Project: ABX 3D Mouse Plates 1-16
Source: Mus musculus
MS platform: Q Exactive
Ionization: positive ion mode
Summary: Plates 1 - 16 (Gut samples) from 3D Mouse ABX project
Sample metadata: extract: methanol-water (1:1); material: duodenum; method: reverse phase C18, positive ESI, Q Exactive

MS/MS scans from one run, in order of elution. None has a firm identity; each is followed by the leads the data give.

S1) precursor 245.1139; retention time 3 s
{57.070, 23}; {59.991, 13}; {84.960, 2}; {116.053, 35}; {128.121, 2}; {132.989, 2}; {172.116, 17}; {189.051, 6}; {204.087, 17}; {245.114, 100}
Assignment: Ion formula probably C11H21N2S2+.
Assigned peaks: 245.114 C11H21N2S2+ (precursor); 204.087 C9H18NS2+; 189.051 C7H13N2S2+; 172.116 C9H18NS+; 132.989 C3H5N2S2+; 116.053 C5H10NS+; 59.991 CH2NS+; 57.070 C4H9+

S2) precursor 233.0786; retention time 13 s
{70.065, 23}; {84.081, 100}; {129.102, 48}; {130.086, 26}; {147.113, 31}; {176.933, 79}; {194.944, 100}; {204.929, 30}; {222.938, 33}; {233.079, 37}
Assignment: Likely inorganic or metal-containing ion. A better scan would help confirm this.

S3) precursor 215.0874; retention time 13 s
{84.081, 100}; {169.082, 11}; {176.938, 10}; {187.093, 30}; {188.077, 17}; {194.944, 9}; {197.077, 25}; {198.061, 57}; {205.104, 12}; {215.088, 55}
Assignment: Losses from the precursor: NH3 to 198.061, H2O to 197.077, HCN to 188.077, CO to 187.093.
